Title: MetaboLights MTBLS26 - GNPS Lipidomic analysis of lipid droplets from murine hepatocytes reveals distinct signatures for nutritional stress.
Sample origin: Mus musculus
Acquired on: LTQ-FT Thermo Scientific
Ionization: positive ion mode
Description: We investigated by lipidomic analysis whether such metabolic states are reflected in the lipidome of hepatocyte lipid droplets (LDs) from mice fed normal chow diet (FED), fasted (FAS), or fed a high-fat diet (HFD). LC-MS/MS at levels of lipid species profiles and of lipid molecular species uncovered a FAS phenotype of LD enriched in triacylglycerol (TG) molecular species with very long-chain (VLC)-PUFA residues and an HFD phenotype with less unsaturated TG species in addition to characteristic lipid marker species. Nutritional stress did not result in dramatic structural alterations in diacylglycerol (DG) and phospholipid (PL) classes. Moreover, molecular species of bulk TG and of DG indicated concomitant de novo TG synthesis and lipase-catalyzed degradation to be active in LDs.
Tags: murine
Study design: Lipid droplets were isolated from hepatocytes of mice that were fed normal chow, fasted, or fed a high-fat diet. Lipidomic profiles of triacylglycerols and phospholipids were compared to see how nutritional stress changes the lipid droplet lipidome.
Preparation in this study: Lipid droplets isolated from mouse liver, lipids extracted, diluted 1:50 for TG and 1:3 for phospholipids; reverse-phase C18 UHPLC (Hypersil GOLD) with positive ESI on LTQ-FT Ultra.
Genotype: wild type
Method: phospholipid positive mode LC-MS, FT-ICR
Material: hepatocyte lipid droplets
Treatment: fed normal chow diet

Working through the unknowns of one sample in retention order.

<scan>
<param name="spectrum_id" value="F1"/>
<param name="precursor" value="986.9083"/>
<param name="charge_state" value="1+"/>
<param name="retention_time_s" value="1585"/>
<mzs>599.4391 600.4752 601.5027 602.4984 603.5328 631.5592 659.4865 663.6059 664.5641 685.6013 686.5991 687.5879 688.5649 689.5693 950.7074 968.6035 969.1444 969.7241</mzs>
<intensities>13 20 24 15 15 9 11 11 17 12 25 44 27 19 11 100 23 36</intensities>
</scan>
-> Best ion formula, uncertain: C63H120NO6+. Much of the strong signal is not assigned to this ion.

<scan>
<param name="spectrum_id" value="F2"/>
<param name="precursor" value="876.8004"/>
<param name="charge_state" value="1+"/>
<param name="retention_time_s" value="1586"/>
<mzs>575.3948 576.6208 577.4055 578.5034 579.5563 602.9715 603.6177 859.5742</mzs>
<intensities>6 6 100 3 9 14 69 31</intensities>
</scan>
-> Best ion formula, uncertain: C55H106NO6+. A better scan would help confirm this. Much of the strong signal is not assigned to this ion.

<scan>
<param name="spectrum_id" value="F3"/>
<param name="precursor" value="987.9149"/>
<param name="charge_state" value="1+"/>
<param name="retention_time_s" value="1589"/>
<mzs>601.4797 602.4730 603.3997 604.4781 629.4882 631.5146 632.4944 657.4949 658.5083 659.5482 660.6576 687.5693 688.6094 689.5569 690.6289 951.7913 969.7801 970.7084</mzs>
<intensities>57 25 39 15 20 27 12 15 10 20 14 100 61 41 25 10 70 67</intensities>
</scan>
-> Best ion formula, uncertain: C63H120NO6+. The selected precursor is its M+1 isotope peak.

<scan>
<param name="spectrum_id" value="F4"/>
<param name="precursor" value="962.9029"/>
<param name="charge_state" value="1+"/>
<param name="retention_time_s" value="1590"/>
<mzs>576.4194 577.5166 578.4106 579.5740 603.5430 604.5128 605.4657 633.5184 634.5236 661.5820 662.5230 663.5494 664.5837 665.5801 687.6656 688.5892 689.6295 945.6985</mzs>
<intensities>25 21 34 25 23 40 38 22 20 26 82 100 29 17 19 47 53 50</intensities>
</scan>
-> Best ion formula, uncertain: C61H118NO6+. The selected precursor is its M+2 isotope peak.

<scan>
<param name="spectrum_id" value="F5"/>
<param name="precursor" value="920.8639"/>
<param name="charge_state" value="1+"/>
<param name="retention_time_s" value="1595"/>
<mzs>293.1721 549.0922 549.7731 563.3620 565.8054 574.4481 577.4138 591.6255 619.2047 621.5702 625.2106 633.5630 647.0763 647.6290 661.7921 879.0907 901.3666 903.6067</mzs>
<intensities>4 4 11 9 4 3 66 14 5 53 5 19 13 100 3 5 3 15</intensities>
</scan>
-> Best ion formula, uncertain: C58H114NO6+.
Peaks:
647.6290 C43H83O3+

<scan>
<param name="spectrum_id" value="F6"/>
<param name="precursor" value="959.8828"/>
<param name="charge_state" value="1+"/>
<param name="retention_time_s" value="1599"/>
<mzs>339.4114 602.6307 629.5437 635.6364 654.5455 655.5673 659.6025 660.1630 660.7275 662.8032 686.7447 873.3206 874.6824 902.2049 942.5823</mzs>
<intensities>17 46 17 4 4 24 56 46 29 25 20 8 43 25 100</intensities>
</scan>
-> Best ion formula, uncertain: C61H116NO6+. The selected precursor is its M+1 isotope peak.

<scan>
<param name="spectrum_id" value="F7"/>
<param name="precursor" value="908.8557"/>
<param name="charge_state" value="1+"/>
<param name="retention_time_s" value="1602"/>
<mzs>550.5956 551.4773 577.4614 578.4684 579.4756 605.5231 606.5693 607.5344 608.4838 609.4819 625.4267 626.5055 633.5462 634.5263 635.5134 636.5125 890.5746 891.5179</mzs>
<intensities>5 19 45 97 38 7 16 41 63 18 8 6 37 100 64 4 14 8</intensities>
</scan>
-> Best ion formula, uncertain: C57H112NO6+. The selected precursor is its M+2 isotope peak.

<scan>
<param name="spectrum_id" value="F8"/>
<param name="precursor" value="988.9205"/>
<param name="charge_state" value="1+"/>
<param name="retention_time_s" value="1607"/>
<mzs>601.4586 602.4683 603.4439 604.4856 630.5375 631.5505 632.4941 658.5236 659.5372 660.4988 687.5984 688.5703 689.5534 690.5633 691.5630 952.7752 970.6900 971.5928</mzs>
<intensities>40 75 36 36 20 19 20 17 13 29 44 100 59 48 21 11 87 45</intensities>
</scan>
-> Best ion formula, uncertain: C63H122NO6+. A better scan would help confirm this. Much of the strong signal is not assigned to this ion.

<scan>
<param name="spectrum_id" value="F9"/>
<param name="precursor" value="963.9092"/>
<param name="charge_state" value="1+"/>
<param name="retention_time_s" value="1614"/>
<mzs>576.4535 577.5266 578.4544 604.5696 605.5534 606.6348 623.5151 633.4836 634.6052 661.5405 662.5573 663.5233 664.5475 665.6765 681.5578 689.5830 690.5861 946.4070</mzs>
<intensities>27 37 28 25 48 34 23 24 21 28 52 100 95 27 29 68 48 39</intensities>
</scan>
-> Best ion formula, uncertain: C60H119N2O6+. Another ion of the same compound would help confirm this. Much of the strong signal is not assigned to this ion.

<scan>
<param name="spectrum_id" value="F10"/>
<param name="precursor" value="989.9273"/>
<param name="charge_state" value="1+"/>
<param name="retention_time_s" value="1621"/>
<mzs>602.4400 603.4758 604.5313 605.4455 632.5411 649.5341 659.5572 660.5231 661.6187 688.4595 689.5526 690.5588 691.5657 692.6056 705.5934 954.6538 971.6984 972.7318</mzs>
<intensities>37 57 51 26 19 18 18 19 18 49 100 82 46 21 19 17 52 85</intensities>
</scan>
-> Best ion formula, uncertain: C63H122NO6+. The selected precursor is its M+1 isotope peak.

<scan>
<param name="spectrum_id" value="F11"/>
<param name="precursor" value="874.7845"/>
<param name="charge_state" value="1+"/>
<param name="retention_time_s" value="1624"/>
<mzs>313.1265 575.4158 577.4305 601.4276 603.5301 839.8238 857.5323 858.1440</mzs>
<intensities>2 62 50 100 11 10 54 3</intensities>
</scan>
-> Best ion formula, uncertain: C55H104NO6+. Much of the strong signal is not assigned to this ion.

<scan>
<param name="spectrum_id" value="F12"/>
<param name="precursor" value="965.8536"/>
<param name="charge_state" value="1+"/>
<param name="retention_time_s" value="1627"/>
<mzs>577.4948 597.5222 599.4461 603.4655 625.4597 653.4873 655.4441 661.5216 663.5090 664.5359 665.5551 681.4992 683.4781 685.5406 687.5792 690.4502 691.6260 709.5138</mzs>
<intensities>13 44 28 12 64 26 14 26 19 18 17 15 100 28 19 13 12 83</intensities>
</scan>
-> Best ion formula, uncertain: C63H113O6+. A better scan would help confirm this. Much of the strong signal is not assigned to this ion.

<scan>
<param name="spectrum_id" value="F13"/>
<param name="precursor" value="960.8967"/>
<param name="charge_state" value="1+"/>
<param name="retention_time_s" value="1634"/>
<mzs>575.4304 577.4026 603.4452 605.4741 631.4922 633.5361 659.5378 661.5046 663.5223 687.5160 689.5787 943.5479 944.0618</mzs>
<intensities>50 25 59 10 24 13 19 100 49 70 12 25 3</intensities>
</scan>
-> Best ion formula, uncertain: C61H118NO6+. A better scan would help confirm this. Much of the strong signal is not assigned to this ion.

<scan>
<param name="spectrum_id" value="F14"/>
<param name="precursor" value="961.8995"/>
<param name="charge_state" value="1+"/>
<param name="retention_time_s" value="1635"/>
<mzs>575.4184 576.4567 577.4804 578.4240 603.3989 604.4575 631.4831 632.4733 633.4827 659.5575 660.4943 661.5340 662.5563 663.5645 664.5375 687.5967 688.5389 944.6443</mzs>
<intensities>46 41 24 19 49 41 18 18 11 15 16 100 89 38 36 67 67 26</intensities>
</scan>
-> Best ion formula, uncertain: C61H118NO6+. The selected precursor is its M+1 isotope peak.

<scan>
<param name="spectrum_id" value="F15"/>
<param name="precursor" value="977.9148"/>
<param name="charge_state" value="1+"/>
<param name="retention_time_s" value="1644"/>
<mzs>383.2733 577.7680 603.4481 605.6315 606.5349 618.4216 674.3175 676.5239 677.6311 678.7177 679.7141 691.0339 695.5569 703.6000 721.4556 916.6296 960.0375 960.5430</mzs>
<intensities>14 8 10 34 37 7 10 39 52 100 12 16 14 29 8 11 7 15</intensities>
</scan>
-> Best ion formula, uncertain: C61H121N2O6+. Another ion of the same compound would help confirm this.
Peaks:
679.7141 C44H91N2O2+
678.7177 C45H92NO2+
605.6315 C40H81N2O+
